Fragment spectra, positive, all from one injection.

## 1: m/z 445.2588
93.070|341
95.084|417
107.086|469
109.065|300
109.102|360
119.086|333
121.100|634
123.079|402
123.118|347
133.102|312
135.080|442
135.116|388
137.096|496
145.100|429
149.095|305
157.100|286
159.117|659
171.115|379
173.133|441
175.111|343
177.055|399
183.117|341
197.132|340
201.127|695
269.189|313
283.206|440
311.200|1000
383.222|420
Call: Ion formula probably C26H37O6+. It comes off at 4.8 min.
Peak assignments: 311.200 = C21H27O2+ (C5H10O4 lost); 269.189 = C19H25O+ (C7H12O5 lost); 201.127 = C14H17O+; 197.132 = C15H17+; 183.117 = C14H15+; 177.055 = C10H9O3+; 175.111 = C12H15O+; 173.133 = C13H17+; 157.100 = C12H13+; 149.095 = C10H13O+; 145.100 = C11H13+; 137.096 = C9H13O+; 135.116 = C10H15+; 135.080 = C9H11O+; 121.100 = C9H13+; 119.086 = C9H11+; 109.102 = C8H13+; 109.065 = C7H9O+; 107.086 = C8H11+; 95.084 = C7H11+; 93.070 = C7H9+

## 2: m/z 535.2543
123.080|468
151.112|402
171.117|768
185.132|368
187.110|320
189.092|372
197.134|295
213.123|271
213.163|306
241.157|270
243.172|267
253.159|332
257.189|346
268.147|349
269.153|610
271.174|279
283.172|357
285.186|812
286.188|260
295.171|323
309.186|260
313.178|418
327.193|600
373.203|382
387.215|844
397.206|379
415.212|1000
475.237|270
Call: Ion formula probably C28H39O10+. This scan alone may not settle the call. It comes off at 4.7 min.

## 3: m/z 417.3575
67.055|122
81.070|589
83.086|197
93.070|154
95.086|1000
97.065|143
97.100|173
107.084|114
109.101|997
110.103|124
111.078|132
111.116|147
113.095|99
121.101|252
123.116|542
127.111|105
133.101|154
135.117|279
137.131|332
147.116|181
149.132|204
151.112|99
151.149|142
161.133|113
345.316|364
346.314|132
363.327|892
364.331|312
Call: Ion C24H49O5+, likely [M+H]+ of C24H48O5; structure open. It comes off at 5.0 min.
Peak assignments: 151.149 = C11H19+; 149.132 = C11H17+; 147.116 = C11H15+; 137.131 = C10H17+; 135.117 = C10H15+; 133.101 = C10H13+; 127.111 = C8H15O+; 123.116 = C9H15+; 121.101 = C9H13+; 113.095 = C7H13O+; 111.116 = C8H15+; 109.101 = C8H13+; 97.100 = C7H13+; 97.065 = C6H9O+; 95.086 = C7H11+; 93.070 = C7H9+; 83.086 = C6H11+; 81.070 = C6H9+; 67.055 = C5H7+

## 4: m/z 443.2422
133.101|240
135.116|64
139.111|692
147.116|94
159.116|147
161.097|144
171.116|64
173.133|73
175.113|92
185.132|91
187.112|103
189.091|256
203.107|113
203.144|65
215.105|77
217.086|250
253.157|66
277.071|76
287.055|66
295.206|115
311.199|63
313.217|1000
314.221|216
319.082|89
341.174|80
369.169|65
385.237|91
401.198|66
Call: Fragments with one fitting formula: 171.116 C13H15+, 159.116 C12H15+, 147.116 C11H15+, 139.111 C9H15O+, 133.101 C10H13+. It comes off at 4.8 min.

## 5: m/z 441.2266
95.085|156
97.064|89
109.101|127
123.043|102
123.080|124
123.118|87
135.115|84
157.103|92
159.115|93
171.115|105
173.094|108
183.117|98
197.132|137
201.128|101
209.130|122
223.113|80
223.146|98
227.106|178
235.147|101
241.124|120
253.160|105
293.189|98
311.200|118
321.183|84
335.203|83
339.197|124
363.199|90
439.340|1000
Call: Ion formula probably C26H33O6+. It comes off at 5.0 min.

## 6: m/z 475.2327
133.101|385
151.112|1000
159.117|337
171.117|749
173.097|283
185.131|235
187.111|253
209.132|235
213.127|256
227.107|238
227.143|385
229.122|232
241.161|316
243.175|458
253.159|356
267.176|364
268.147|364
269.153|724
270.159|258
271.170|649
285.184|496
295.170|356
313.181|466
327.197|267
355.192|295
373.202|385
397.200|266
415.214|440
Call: Fragments with one fitting formula: 171.117 C13H15+, 133.101 C10H13+. It comes off at 4.7 min.

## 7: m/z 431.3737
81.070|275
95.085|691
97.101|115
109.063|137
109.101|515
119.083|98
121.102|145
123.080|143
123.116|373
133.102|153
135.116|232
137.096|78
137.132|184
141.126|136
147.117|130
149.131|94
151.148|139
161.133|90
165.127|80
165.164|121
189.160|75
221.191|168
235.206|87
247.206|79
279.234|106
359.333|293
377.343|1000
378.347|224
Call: Fragments with one fitting formula: 165.127 C11H17O+, 151.148 C11H19+, 137.132 C10H17+, 137.096 C9H13O+, 135.116 C10H15+, 123.116 C9H15+, 109.101 C8H13+, 97.101 C7H13+, 95.085 C7H11+, 81.070 C6H9+. It comes off at 5.1 min.

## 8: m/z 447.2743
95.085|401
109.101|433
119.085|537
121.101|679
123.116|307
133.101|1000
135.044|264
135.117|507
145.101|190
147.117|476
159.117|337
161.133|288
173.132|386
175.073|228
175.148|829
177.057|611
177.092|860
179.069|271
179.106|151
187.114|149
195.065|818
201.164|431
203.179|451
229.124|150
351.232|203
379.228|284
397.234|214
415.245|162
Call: Ion formula probably C26H39O6+. It comes off at 4.6 min.
Peak assignments: 203.179 = C15H23+; 201.164 = C15H21+; 195.065 = C10H11O4+; 179.106 = C11H15O2+; 175.148 = C13H19+; 173.132 = C13H17+; 159.117 = C12H15+; 147.117 = C11H15+; 145.101 = C11H13+; 135.117 = C10H15+; 135.044 = C8H7O2+; 133.101 = C10H13+; 123.116 = C9H15+; 121.101 = C9H13+; 119.085 = C9H11+; 109.101 = C8H13+; 95.085 = C7H11+

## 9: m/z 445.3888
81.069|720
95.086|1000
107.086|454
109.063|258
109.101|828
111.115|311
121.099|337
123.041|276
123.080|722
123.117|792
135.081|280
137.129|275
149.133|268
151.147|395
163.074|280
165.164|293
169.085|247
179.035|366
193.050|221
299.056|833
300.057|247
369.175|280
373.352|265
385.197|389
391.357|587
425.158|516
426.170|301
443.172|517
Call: Ion formula probably C26H53O5+. It comes off at 5.1 min.

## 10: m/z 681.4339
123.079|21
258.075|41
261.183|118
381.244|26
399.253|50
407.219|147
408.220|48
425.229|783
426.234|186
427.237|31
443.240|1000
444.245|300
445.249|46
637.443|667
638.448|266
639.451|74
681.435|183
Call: Ion formula probably C39H62NaO8+. It comes off at 4.7 min.
Peak assignments: 681.435 = precursor; 637.443 = C38H62NaO6+ (CO2 lost); 407.219 = C24H32NaO4+; 261.183 = C17H25O2+

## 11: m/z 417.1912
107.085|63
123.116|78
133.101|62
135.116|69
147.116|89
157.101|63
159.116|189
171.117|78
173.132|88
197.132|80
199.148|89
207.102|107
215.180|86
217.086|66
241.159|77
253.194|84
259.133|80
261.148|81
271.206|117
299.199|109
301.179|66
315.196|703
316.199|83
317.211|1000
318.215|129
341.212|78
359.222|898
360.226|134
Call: Ion formula probably C23H29O7+. It comes off at 4.7 min.

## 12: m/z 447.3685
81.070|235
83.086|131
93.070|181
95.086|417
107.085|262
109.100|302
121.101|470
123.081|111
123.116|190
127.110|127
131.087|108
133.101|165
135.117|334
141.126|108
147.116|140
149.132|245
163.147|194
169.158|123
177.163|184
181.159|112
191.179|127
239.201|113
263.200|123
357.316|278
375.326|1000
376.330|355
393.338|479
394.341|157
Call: Ion C25H51O6+, likely [M+H]+ of C25H50O6; structure open. It comes off at 4.6 min.
Peak assignments: 375.326 = C25H43O2+ (H8O4 lost); 191.179 = C14H23+; 181.159 = C12H21O+; 177.163 = C13H21+; 169.158 = C11H21O+; 163.147 = C12H19+; 149.132 = C11H17+; 147.116 = C11H15+; 141.126 = C9H17O+; 135.117 = C10H15+; 133.101 = C10H13+; 123.116 = C9H15+; 121.101 = C9H13+; 109.100 = C8H13+; 107.085 = C8H11+; 95.086 = C7H11+; 93.070 = C7H9+; 83.086 = C6H11+; 81.070 = C6H9+

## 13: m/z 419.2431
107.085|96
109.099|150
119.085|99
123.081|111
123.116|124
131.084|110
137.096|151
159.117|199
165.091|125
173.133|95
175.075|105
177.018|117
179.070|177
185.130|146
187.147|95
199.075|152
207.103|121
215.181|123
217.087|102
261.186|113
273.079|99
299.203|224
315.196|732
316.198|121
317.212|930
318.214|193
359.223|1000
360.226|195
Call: Ion C24H35O6+, likely [M+H]+ of C24H34O6; structure open. It comes off at 4.7 min.

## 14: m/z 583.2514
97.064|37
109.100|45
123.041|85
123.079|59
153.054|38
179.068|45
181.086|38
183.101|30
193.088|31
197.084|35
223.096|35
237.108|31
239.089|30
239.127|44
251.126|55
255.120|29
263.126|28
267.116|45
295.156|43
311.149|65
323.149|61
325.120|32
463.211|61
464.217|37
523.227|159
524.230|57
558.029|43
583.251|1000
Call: Ion formula probably C30H40NaO10+. It comes off at 5.0 min.
Peak assignments: 583.251 = precursor; 523.227 = C28H36NaO8+ (C2H4O2 lost); 463.211 = C28H31O6+ (C2H9NaO4 lost); 323.149 = C17H23O6+; 267.116 = C21H15+; 255.120 = C11H20NaO5+; 251.126 = C14H19O4+; 239.127 = C13H19O4+; 237.108 = C11H18NaO4+; 223.096 = C12H15O4+; 183.101 = C10H15O3+; 181.086 = C10H13O3+; 153.054 = C8H9O3+; 109.100 = C8H13+; 97.064 = C6H9O+
Possible structures for C30H40O10 [M+Na]+ (probability): CC(=O)OC1CC(=O)OC(C)(C)C2CC(OC(C)=O)C3(C)C(C(O)C(O)C4(C)C(c5ccoc5)CC5OC543)C12C, p=0.14; none of these, p=0.86

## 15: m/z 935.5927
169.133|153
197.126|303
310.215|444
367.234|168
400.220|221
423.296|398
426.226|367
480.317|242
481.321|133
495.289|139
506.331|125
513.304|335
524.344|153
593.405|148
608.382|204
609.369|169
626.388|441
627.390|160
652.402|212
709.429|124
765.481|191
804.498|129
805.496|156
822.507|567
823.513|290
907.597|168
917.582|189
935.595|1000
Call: Neutral losses: H2O to 917.582, CO to 907.597. It comes off at 4.6 min.

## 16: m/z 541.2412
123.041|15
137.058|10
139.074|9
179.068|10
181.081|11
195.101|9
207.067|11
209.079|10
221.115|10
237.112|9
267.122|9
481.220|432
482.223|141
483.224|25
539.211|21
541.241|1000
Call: Ion formula probably C28H38NaO9+. It comes off at 4.6 min.
Peak assignments: 541.241 = precursor; 481.220 = C28H33O7+ (H5NaO2 lost)
Possible structures for C28H38O9 [M+Na]+ (probability): C=C1C(=O)C23C(OC(C)=O)CC4C(C)(C)CCC(OC(C)=O)C4(C)C2CC(OC(C)=O)C1C3OC(C)=O, p=0.21; Albopilosin A, derivative of, C=C1C(=O)C23C(OC(C)=O)CC4C(C)(COC(C)=O)CCCC4(C)C2CC(OC(C)=O)C1C3OC(C)=O, p=0.16; none of these, p=0.63

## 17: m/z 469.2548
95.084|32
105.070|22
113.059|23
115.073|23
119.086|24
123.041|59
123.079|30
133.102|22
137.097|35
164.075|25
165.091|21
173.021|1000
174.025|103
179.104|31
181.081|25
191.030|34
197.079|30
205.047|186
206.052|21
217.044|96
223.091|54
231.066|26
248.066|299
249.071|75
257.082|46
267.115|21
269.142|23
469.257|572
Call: Ion formula probably C26H38NaO6+. This scan alone may not settle the call. It comes off at 4.6 min.
Peak assignments: 469.257 = precursor; 205.047 = C9H10NaO4+; 173.021 = C8H6NaO3+

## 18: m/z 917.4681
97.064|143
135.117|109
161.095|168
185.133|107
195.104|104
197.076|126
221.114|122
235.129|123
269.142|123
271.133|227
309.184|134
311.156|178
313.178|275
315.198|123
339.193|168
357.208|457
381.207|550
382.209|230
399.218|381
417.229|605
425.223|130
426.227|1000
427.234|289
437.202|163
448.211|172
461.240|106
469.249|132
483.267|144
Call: Ion formula probably C52H69O14+. Another ion of the same compound would help confirm this. It comes off at 4.6 min.

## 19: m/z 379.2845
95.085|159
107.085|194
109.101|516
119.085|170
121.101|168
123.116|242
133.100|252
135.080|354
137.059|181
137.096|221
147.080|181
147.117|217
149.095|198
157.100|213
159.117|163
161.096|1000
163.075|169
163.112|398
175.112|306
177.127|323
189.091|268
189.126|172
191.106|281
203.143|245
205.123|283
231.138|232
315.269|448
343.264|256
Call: Composition C23H39O4+; not identified further. It comes off at 5.0 min.
Peak assignments: 205.123 = C13H17O2+ (C10H22O2 lost); 203.143 = C14H19O+ (C9H20O3 lost); 191.106 = C12H15O2+ (C11H24O2 lost); 189.126 = C13H17O+ (C10H22O3 lost); 189.091 = C12H13O2+ (C11H26O2 lost); 177.127 = C12H17O+; 175.112 = C12H15O+; 163.112 = C11H15O+; 163.075 = C10H11O2+; 161.096 = C11H13O+; 159.117 = C12H15+; 157.100 = C12H13+; 149.095 = C10H13O+; 147.117 = C11H15+; 147.080 = C10H11O+; 137.096 = C9H13O+; 137.059 = C8H9O2+; 135.080 = C9H11O+; 133.100 = C10H13+; 123.116 = C9H15+; 121.101 = C9H13+; 119.085 = C9H11+; 109.101 = C8H13+; 107.085 = C8H11+; 95.085 = C7H11+
Possible structures (probability): Radiclonic acid, CCC(C)CC(C)CC(CO)CC(C)C=C(C)C=C(CC(C)C(=O)O)C(=O)O as [M+H-H2O]+, p=0.30; CCC(C)CC(C)CC(C)C=C(C)C=C(C)C=C(CC(C)C(=O)O)C(=O)O as [M+H]+ (in silico), p=0.04; none of these, p=0.66

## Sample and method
Source: Curreya grandicipis
Mass spectrometer: impact HD
Preparation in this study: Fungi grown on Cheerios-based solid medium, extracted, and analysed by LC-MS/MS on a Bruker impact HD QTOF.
This injection: medium: Cheerios-based medium; material: fungal culture extract
Study: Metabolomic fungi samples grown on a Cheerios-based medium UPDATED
